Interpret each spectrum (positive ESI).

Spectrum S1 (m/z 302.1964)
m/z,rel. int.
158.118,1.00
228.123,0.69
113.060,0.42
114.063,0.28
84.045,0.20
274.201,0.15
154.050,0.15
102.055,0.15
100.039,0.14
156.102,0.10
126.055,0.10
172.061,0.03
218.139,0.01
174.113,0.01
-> Likely formula C15H27NO5 ([M+H]+, ion C15H28NO5+). (p = 0.86). It comes off at 9.3 min.
Peaks: 274.201 = C14H28NO4+ (CO lost) | 228.123 = C11H18NO4+ (C4H10O lost) | 158.118 = C8H16NO2+ (C7H12O3 lost) | 156.102 = C8H14NO2+ (C7H14O3 lost) | 154.050 = C7H8NO3+ (C8H20O2 lost) | 126.055 = C6H8NO2+ (C9H20O3 lost) | 113.060 = C6H9O2+ (C9H19NO3 lost) | 102.055 = C4H8NO2+ | 100.039 = C4H6NO2+ | 84.045 = C4H6NO+

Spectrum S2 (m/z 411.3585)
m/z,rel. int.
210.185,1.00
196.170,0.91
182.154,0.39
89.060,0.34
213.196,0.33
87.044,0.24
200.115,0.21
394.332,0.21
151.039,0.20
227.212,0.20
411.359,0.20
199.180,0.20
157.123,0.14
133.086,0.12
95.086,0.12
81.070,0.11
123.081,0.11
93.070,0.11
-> Best ion formula, uncertain: C24H47N2O3+. (p = 0.84). It comes off at 9.4 min.
Peaks: 411.359 = C24H47N2O3+ (precursor) | 394.332 = C24H44NO3+ (NH3 lost) | 227.212 = C13H27N2O+ (C11H20O2 lost) | 213.196 = C12H25N2O+ (C12H22O2 lost) | 210.185 = C13H24NO+ | 199.180 = C11H23N2O+ | 196.170 = C12H22NO+ | 182.154 = C11H20NO+ | 157.123 = C9H17O2+ | 151.039 = C8H7O3+ | 123.081 = C8H11O+ | 95.086 = C7H11+ | 93.070 = C7H9+ | 87.044 = C4H7O2+ | 81.070 = C6H9+

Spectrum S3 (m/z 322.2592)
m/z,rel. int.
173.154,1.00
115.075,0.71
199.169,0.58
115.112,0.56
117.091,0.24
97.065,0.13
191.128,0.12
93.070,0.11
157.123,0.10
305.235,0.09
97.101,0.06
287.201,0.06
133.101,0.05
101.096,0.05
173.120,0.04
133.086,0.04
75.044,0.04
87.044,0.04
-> Likely formula C16H32O5 ([M+NH4]+, ion C16H36NO5+). (p = 0.88). It comes off at 9.4 min.
Peaks: 191.128 = C9H19O4+ (C7H17NO lost) | 173.154 = C10H21O2+ (C6H15NO3 lost) | 157.123 = C9H17O2+ (C7H19NO3 lost) | 117.091 = C6H13O2+ | 115.112 = C7H15O+ | 115.075 = C6H11O2+ | 101.096 = C6H13O+ | 97.101 = C7H13+ | 97.065 = C6H9O+ | 93.070 = C7H9+

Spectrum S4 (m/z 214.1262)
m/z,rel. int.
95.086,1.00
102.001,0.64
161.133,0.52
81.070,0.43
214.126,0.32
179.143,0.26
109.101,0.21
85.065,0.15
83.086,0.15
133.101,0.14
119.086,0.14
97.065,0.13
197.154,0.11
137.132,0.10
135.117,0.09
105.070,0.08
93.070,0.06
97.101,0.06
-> Likely formula C11H19NOS ([M+H]+, ion C11H20NOS+). (p = 0.78). It comes off at 9.4 min.
Peaks: 214.126 = C11H20NOS+ (precursor) | 137.132 = C10H17+ (CH3NOS lost) | 135.117 = C10H15+ (CH5NOS lost) | 119.086 = C9H11+ (C2H9NOS lost) | 109.101 = C8H13+ (C3H7NOS lost) | 105.070 = C8H9+ (C3H11NOS lost) | 102.001 = C3H4NOS+ (C8H16 lost) | 97.101 = C7H13+ (C4H7NOS lost) | 97.065 = C6H9O+ (C5H11NS lost) | 95.086 = C7H11+ (C4H9NOS lost) | 93.070 = C7H9+ (C4H11NOS lost) | 85.065 = C5H9O+ (C6H11NS lost) | 83.086 = C6H11+ (C5H9NOS lost) | 81.070 = C6H9+ (C5H11NOS lost)

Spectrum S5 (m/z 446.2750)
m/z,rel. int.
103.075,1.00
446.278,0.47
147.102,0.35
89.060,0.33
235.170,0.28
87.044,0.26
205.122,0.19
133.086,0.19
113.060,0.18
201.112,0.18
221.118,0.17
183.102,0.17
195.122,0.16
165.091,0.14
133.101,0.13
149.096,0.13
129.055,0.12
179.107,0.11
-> Best ion formula, uncertain: C22H40NO8+. (p = 0.57). It comes off at 9.4 min.
Peaks: 446.278 = C22H40NO8+ (precursor) | 235.170 = C15H23O2+ | 221.118 = C13H17O3+ | 205.122 = C13H17O2+ | 201.112 = C10H17O4+ | 195.122 = C8H19O5+ | 183.102 = C10H15O3+ | 179.107 = C11H15O2+ | 165.091 = C10H13O2+ | 149.096 = C10H13O+ | 147.102 = C7H15O3+ | 129.055 = C6H9O3+ | 113.060 = C6H9O2+ | 103.075 = C5H11O2+ | 89.060 = C4H9O2+ | 87.044 = C4H7O2+

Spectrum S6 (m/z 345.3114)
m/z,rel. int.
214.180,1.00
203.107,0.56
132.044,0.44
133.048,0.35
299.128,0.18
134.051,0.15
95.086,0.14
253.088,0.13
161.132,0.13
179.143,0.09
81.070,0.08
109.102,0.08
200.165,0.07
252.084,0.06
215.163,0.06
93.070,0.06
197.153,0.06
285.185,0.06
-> By mass alone: 109.102 C8H13+, 95.086 C7H11+, 93.070 C7H9+, 81.070 C6H9+. It comes off at 9.4 min.

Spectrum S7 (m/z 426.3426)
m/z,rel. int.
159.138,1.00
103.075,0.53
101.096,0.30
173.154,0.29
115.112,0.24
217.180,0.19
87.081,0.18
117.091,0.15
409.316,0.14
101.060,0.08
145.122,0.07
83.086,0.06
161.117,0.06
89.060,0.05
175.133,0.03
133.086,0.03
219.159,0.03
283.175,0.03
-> Likely formula C21H44O7 ([M+NH4]+, ion C21H48NO7+). (p = 0.77). It comes off at 9.5 min.
Peaks: 409.316 = C21H45O7+ (NH3 lost) | 217.180 = C12H25O3+ | 173.154 = C10H21O2+ | 161.117 = C8H17O3+ | 159.138 = C9H19O2+ | 145.122 = C8H17O2+ | 117.091 = C6H13O2+ | 115.112 = C7H15O+ | 103.075 = C5H11O2+ | 101.096 = C6H13O+ | 101.060 = C5H9O2+ | 89.060 = C4H9O2+ | 87.081 = C5H11O+ | 83.086 = C6H11+

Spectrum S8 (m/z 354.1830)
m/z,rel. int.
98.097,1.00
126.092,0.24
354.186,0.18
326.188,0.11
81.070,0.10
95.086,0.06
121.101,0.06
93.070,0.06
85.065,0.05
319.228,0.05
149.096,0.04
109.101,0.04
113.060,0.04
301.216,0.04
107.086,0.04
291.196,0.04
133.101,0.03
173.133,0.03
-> Precursor loses CO to 326.188. By mass alone: 126.092 C7H12NO+, 121.101 C9H13+, 98.097 C6H12N+, 95.086 C7H11+, 93.070 C7H9+, 85.065 C5H9O+, 81.070 C6H9+. Candidate ion formulas, none certain: C18H29NO4P+ 0.14. It comes off at 9.5 min.

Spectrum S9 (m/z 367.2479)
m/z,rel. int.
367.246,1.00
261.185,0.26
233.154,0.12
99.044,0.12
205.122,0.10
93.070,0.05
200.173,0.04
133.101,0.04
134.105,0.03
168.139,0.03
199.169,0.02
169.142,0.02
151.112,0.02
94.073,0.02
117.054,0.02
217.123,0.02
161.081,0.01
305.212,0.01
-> Likely formula C21H34O5 ([M+H]+, ion C21H35O5+). A better scan would help confirm this. (p = 0.84). It comes off at 9.5 min.
Peaks: 367.246 = C21H35O5+ (precursor) | 305.212 = C19H29O3+ (C2H6O2 lost) | 261.185 = C17H25O2+ (C4H10O3 lost) | 233.154 = C15H21O2+ (C6H14O3 lost) | 205.122 = C13H17O2+ (C8H18O3 lost) | 199.169 = C12H23O2+ (C9H12O3 lost) | 161.081 = C7H13O4+ | 151.112 = C10H15O+ | 117.054 = C5H9O3+ | 99.044 = C5H7O2+ | 93.070 = C7H9+

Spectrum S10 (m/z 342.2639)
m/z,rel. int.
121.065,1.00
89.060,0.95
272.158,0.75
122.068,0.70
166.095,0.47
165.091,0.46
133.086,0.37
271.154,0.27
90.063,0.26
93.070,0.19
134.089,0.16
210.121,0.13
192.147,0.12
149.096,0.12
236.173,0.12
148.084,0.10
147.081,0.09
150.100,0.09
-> Best ion formula, uncertain: C19H36NO4+. (p = 0.59). It comes off at 9.6 min.
Peaks: 165.091 = C10H13O2+ (C9H23NO2 lost) | 149.096 = C10H13O+ (C9H23NO3 lost) | 147.081 = C10H11O+ (C9H25NO3 lost) | 121.065 = C8H9O+ | 93.070 = C7H9+

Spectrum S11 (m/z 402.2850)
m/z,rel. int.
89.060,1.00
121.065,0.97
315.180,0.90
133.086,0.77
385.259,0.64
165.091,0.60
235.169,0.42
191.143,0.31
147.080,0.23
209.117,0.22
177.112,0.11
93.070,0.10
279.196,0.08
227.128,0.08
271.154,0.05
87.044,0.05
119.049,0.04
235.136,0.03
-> Tentatively CCC(C)(C)c1ccc(OCCOCCOCCOCCOCCO)cc1 or a related isomer (C21H36O6, [M+NH4]+). (p = 0.50). It comes off at 9.6 min.
Structure candidates for C21H36O6 [M+NH4]+, most likely first: CCC(C)(C)c1ccc(OCCOCCOCCOCCOCCO)cc1 0.11 | something else 0.89
Peaks: 385.259 = C21H37O6+ (NH3 lost) | 315.180 = C16H27O6+ (C5H13N lost) | 271.154 = C14H23O5+ (C7H17NO lost) | 227.128 = C12H19O4+ (C9H21NO2 lost) | 209.117 = C12H17O3+ (C9H23NO3 lost) | 191.143 = C13H19O+ | 165.091 = C10H13O2+ | 147.080 = C10H11O+ | 121.065 = C8H9O+ | 93.070 = C7H9+ | 87.044 = C4H7O2+

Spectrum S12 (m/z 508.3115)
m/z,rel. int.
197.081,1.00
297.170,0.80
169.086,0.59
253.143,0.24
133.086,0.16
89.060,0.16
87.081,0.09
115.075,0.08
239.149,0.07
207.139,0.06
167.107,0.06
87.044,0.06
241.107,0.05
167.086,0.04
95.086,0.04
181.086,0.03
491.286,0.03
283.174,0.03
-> Likely formula C24H42O10 ([M+NH4]+, ion C24H46NO10+). (p = 0.82). It comes off at 9.6 min.
Peaks: 253.143 = C14H21O4+ | 241.107 = C12H17O5+ | 239.149 = C10H23O6+ | 207.139 = C13H19O2+ | 197.081 = C10H13O4+ | 169.086 = C9H13O3+ | 167.107 = C10H15O2+ | 115.075 = C6H11O2+ | 89.060 = C4H9O2+ | 87.081 = C5H11O+ | 87.044 = C4H7O2+

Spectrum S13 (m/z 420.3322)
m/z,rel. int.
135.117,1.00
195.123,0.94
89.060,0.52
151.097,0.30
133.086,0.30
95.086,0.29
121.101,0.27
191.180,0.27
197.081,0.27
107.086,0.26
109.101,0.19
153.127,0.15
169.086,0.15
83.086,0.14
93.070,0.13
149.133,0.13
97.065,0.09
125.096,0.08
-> Likely formula C22H42O6 ([M+NH4]+, ion C22H46NO6+). (p = 0.89). It comes off at 9.6 min.
Peaks: 197.081 = C10H13O4+ | 195.123 = C8H19O5+ | 191.180 = C14H23+ | 169.086 = C9H13O3+ | 153.127 = C10H17O+ | 151.097 = C6H15O4+ | 149.133 = C11H17+ | 135.117 = C10H15+ | 125.096 = C8H13O+ | 121.101 = C9H13+ | 109.101 = C8H13+ | 107.086 = C8H11+ | 97.065 = C6H9O+ | 95.086 = C7H11+ | 93.070 = C7H9+ | 83.086 = C6H11+

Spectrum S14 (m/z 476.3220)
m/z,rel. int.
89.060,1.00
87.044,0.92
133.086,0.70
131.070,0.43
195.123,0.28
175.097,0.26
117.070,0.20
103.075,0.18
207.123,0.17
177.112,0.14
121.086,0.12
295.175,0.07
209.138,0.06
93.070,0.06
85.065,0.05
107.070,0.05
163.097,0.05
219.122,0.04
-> Best ion formula, uncertain: C24H46NO8+. Another ion of the same compound would help confirm this. (p = 0.89). It comes off at 9.6 min.
Peaks: 295.175 = C13H27O7+ (C11H19NO lost) | 209.138 = C9H21O5+ | 207.123 = C9H19O5+ | 195.123 = C8H19O5+ | 177.112 = C8H17O4+ | 175.097 = C8H15O4+ | 163.097 = C7H15O4+ | 131.070 = C6H11O3+ | 121.086 = C5H13O3+ | 117.070 = C9H9+ | 107.070 = C4H11O3+ | 103.075 = C5H11O2+ | 93.070 = C7H9+ | 89.060 = C4H9O2+ | 87.044 = C4H7O2+ | 85.065 = C5H9O+

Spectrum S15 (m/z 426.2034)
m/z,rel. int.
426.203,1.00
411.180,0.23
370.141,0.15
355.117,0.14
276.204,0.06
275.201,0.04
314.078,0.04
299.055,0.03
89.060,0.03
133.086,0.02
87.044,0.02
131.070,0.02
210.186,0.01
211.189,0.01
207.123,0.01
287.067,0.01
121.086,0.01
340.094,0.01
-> Precursor loses C4H8 to 370.141. By mass alone: 131.070 C6H11O3+, 89.060 C4H9O2+, 87.044 C4H7O2+. It comes off at 9.6 min.

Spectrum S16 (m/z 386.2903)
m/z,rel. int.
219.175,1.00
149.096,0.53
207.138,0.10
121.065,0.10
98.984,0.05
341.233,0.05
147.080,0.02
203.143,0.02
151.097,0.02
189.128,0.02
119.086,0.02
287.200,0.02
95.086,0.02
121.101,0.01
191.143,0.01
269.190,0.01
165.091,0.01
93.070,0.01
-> Best ion formula, uncertain: C21H40NO5+. Another ion of the same compound would help confirm this. Some main peaks are unassigned, so the spectrum may be mixed. It comes off at 9.7 min.

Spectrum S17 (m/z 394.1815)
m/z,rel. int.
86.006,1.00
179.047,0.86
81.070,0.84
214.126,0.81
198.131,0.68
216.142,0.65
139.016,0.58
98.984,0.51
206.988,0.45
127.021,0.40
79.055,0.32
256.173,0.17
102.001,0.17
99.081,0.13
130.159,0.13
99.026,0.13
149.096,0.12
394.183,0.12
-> Candidate ion formulas, none certain: C17H33NO5PS+ 0.73. The first would be C17H32NO5PS as [M+H]+. If C17H33NO5PS+: assigned ions: 256.173 C14H26NOS+, 216.142 C11H22NOS+, 214.126 C11H20NOS+, 206.988 C6H8O4PS+, 198.131 C11H20NS+, 179.047 C6H12O4P+, 149.096 C10H13O+, 139.016 C3H8O4P+, 130.159 C8H20N+, 127.021 C6H7OS+, 102.001 C3H4NOS+, 99.081 C6H11O+, 99.026 C5H7S+, 98.984 H4O4P+, 86.006 C3H4NS+, 81.070 C6H9+, 79.055 C6H7+. It comes off at 9.7 min.

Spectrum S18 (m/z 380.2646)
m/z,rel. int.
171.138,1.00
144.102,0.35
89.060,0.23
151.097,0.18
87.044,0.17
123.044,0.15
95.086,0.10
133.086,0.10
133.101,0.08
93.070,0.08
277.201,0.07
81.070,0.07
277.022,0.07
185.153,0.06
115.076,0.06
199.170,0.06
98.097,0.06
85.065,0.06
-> Candidate ion formulas, none certain: C18H38NO7+ 0.83. If C18H38NO7+: fragments: 277.201 C14H29O5+, 199.170 C12H23O2+, 185.153 C11H21O2+, 171.138 C10H19O2+, 151.097 C6H15O4+, 123.044 C7H7O2+, 115.076 C6H11O2+, 95.086 C7H11+, 93.070 C7H9+, 89.060 C4H9O2+, 87.044 C4H7O2+, 85.065 C5H9O+, 81.070 C6H9+. It comes off at 9.7 min.

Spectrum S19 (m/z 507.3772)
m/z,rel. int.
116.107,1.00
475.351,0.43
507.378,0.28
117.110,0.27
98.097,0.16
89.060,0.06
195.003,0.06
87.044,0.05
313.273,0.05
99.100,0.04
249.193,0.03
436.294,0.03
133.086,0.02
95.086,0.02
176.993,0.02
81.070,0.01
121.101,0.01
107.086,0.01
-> Precursor loses CH4O to 475.351. By mass alone: 116.107 C6H14NO+, 98.097 C6H12N+, 89.060 C4H9O2+. It comes off at 9.7 min.

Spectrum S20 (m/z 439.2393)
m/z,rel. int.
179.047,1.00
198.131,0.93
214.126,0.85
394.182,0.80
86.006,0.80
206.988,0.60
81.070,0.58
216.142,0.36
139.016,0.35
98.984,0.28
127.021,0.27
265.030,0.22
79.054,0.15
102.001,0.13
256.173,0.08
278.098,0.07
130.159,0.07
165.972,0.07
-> Precursor loses C2H7N to 394.182. By mass alone: 130.159 C8H20N+, 81.070 C6H9+, 79.054 C6H7+. It comes off at 9.8 min.

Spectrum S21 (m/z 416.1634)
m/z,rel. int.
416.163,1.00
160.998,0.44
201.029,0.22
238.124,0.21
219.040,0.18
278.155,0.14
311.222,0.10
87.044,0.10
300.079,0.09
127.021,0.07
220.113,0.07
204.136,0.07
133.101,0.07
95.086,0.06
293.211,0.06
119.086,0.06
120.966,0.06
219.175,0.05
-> By mass alone: 119.086 C9H11+, 95.086 C7H11+, 87.044 C4H7O2+. It comes off at 9.8 min.

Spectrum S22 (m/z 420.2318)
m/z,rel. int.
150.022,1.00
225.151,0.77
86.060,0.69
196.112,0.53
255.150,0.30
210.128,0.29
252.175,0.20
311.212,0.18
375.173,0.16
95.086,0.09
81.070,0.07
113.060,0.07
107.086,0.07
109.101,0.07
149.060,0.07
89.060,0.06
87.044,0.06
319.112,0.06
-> Candidate ion formulas, none certain: C22H34N3O3S+ 0.52. The first would be C22H33N3O3S as [M+H]+. If C22H34N3O3S+: peaks explained: 319.112 C16H19N2O3S+, 311.212 C20H27N2O+, 255.150 C16H19N2O+, 150.022 C4H8NO3S+, 149.060 C9H9O2+, 113.060 C6H9O2+, 109.101 C8H13+, 107.086 C8H11+, 95.086 C7H11+, 87.044 C4H7O2+, 86.060 C4H8NO+, 81.070 C6H9+. It comes off at 9.8 min.

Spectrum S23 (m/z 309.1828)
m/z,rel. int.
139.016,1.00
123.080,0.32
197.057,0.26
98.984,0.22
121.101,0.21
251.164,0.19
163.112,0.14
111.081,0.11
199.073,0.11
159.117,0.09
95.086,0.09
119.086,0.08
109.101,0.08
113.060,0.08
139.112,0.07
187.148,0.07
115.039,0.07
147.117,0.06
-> By mass alone: 163.112 C11H15O+, 159.117 C12H15+, 147.117 C11H15+, 139.112 C9H15O+, 123.080 C8H11O+, 121.101 C9H13+, 119.086 C9H11+, 115.039 C5H7O3+, 113.060 C6H9O2+, 111.081 C7H11O+, 109.101 C8H13+, 95.086 C7H11+. Candidate ion formulas, none certain: C14H30O5P+ 0.30. It comes off at 9.8 min.

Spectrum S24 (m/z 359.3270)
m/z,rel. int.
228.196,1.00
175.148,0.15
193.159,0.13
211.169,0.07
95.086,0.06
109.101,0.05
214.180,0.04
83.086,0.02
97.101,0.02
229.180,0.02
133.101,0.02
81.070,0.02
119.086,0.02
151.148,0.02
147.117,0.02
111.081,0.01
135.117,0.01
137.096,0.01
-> Best ion formula, uncertain: C20H43N2O3+. The call may need more than this one scan. (p = 0.65). It comes off at 9.8 min.
Peaks: 228.196 = C13H26NO2+ (C7H17NO lost) | 214.180 = C12H24NO2+ (C8H19NO lost) | 193.159 = C13H21O+ (C7H22N2O2 lost) | 175.148 = C13H19+ (C7H24N2O3 lost) | 109.101 = C8H13+ | 95.086 = C7H11+

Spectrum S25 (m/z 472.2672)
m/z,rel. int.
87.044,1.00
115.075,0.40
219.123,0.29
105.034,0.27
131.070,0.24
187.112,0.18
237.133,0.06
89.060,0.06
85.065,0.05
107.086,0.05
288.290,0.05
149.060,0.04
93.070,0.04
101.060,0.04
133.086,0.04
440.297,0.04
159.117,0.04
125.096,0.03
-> Best ion formula, uncertain: C20H43NO9P+. Another ion of the same compound would help confirm this. (p = 0.58). It comes off at 9.9 min.
Peaks: 288.290 = C17H38NO2+ (C3H5O7P lost) | 237.133 = C10H21O6+ | 219.123 = C10H19O5+ | 187.112 = C13H15O+ | 149.060 = C9H9O2+ | 131.070 = C6H11O3+ | 115.075 = C6H11O2+ | 107.086 = C8H11+ | 105.034 = C7H5O+ | 101.060 = C5H9O2+ | 93.070 = C7H9+ | 89.060 = C4H9O2+ | 87.044 = C4H7O2+ | 85.065 = C5H9O+

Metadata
Source given for the study: Ocean Environmental Samples
MS platform: Q Exactive
Sample metadata: method: Q Exactive LC-MS
Dataset: 220420 PlumesBlooms EnvMetabOrbi
